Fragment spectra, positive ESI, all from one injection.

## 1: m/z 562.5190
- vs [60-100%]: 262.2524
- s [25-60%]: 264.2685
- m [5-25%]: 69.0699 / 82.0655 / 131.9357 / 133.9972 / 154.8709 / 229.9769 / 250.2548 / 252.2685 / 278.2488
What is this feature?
Likely the lipid Cer 36:3;O2 (C36H67NO3, [M+H]+). Eluted at 9.5 min.
Annotated peaks: m/z 69.0699 C5H9+; m/z 82.0655 C5H8N+; m/z 252.2685 C17H34N+; m/z 262.2524 C18H32N+; m/z 264.2685 C18H34N+; m/z 278.2488 C18H32NO+

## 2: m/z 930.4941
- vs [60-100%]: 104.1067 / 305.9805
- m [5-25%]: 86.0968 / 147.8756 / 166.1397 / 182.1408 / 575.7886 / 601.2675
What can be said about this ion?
By mass alone: 104.1067 C5H14NO+, 86.0968 C5H12N+. Often a marker: 104.1067 (choline), 86.0968 (leucine or isoleucine immonium); isomers are possible. No formula scored well. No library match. Eluted at 8.8 min.

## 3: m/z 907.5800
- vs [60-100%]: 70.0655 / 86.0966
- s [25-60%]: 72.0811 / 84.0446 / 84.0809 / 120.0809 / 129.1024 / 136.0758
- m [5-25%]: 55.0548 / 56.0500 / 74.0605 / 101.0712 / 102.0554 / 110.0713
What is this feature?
By mass alone: 136.0758 C8H10NO+, 129.1024 C6H13N2O+, 120.0809 C8H10N+, 110.0713 C5H8N3+, 102.0554 C4H8NO2+, 101.0712 C4H9N2O+, 86.0966 C5H12N+, 84.0809 C5H10N+, 84.0446 C4H6NO+, 74.0605 C3H8NO+, 72.0811 C4H10N+, 70.0655 C4H8N+, 56.0500 C3H6N+, 55.0548 C4H7+. Often a marker: 136.0758 (tyrosine immonium), 120.0809 (phenylalanine immonium), 110.0713 (histidine immonium); isomers are possible. No formula scored well. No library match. Eluted at 5.2 min.

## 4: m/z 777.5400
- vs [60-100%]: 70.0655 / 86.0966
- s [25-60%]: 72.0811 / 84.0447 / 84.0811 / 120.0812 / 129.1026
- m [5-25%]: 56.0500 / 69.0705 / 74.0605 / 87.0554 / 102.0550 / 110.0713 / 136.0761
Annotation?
By mass alone: 136.0761 C8H10NO+, 129.1026 C6H13N2O+, 120.0812 C8H10N+, 110.0713 C5H8N3+, 102.0550 C4H8NO2+, 87.0554 C3H7N2O+, 86.0966 C5H12N+, 84.0811 C5H10N+, 84.0447 C4H6NO+, 74.0605 C3H8NO+, 72.0811 C4H10N+, 70.0655 C4H8N+, 69.0705 C5H9+, 56.0500 C3H6N+. Often a marker: 136.0761 (tyrosine immonium), 120.0812 (phenylalanine immonium), 86.0966 (leucine or isoleucine immonium); isomers are possible. No formula scored well. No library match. Eluted at 5.4 min.

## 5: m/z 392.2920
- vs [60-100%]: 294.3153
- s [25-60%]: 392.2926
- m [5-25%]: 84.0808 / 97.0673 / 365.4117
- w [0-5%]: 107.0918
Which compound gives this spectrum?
Ion formula probably C20H43NO4P+. May be an in-source fragment. Eluted at 9.2 min.
Annotated peaks: m/z 84.0808 C5H10N+; m/z 294.3153 C20H40N+ loss of H3PO4; m/z 392.2926 C20H43NO4P+ precursor

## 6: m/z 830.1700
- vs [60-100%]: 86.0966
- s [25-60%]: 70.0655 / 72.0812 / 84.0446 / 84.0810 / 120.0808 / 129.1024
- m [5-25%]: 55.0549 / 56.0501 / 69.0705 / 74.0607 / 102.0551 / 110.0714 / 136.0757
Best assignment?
By mass alone: 136.0757 C8H10NO+, 129.1024 C6H13N2O+, 120.0808 C8H10N+, 110.0714 C5H8N3+, 102.0551 C4H8NO2+, 86.0966 C5H12N+, 84.0810 C5H10N+, 84.0446 C4H6NO+, 74.0607 C3H8NO+, 72.0812 C4H10N+, 70.0655 C4H8N+, 69.0705 C5H9+, 56.0501 C3H6N+. Often a marker: 136.0757 (tyrosine immonium), 120.0808 (phenylalanine immonium), 86.0966 (leucine or isoleucine immonium); isomers are possible. No formula scored well. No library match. Eluted at 5.6 min.

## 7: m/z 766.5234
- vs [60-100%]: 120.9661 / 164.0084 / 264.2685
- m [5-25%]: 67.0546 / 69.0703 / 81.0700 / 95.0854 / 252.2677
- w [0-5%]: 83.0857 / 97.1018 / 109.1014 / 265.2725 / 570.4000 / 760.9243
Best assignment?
By mass alone: 95.0854 C7H11+, 81.0700 C6H9+, 69.0703 C5H9+, 67.0546 C5H7+. No formula scored well. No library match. Eluted at 11.7 min.

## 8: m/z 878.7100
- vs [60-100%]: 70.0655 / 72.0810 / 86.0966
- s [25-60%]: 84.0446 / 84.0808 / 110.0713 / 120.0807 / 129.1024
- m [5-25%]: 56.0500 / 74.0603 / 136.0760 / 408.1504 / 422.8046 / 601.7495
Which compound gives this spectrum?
By mass alone: 136.0760 C8H10NO+, 129.1024 C6H13N2O+, 120.0807 C8H10N+, 110.0713 C5H8N3+, 86.0966 C5H12N+, 84.0808 C5H10N+, 84.0446 C4H6NO+, 74.0603 C3H8NO+, 72.0810 C4H10N+, 70.0655 C4H8N+, 56.0500 C3H6N+. Often a marker: 120.0807 (phenylalanine immonium), 110.0713 (histidine immonium), 86.0966 (leucine or isoleucine immonium); isomers are possible. No formula scored well. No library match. Eluted at 11.9 min.

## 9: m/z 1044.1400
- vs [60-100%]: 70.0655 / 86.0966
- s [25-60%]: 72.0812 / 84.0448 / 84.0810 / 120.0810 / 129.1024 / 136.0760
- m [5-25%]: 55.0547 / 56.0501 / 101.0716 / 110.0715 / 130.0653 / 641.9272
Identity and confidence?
By mass alone: 136.0760 C8H10NO+, 130.0653 C9H8N+, 129.1024 C6H13N2O+, 120.0810 C8H10N+, 110.0715 C5H8N3+, 101.0716 C4H9N2O+, 86.0966 C5H12N+, 84.0810 C5H10N+, 84.0448 C4H6NO+, 72.0812 C4H10N+, 70.0655 C4H8N+, 56.0501 C3H6N+, 55.0547 C4H7+. Often a marker: 136.0760 (tyrosine immonium), 120.0810 (phenylalanine immonium), 110.0715 (histidine immonium); isomers are possible. No formula scored well. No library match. Eluted at 5.8 min.

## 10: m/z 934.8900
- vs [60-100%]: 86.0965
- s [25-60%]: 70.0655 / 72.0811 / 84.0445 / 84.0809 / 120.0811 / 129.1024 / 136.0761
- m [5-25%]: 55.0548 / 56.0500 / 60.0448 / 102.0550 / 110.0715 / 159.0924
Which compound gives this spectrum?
By mass alone: 159.0924 C10H11N2+, 136.0761 C8H10NO+, 129.1024 C6H13N2O+, 120.0811 C8H10N+, 110.0715 C5H8N3+, 102.0550 C4H8NO2+, 86.0965 C5H12N+, 84.0809 C5H10N+, 84.0445 C4H6NO+, 72.0811 C4H10N+, 70.0655 C4H8N+, 60.0448 C2H6NO+, 56.0500 C3H6N+, 55.0548 C4H7+. Often a marker: 136.0761 (tyrosine immonium), 120.0811 (phenylalanine immonium), 110.0715 (histidine immonium); isomers are possible. No formula scored well. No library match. Eluted at 5.3 min.

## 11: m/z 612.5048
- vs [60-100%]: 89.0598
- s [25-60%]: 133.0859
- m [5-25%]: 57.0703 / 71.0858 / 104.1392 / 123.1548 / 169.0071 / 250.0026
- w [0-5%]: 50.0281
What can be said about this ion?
Tentatively CCCCCCCCCCCCCCCCOCCOCCOCCOCCOCCOCCOCCOCCO or a related isomer (C32H66O9, [M+NH4]+). Likely class: Organooxygen compounds. Eluted at 8.5 min.
Annotated peaks: m/z 57.0703 C4H9+; m/z 71.0858 C5H11+
Possible structures for C32H66O9 [M+NH4]+ (probability): CCCCCCCCCCCCCCCCOCCOCCOCCOCCOCCOCCOCCOCCO, p=0.53; other, p=0.47

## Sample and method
Organism: Mus musculus
Instrument: Q Exactive
Preparation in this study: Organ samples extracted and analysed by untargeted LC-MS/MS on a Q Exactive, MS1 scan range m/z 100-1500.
Sex: female
Material: brain
Study: ABX 3D Mouse Plates 22-28
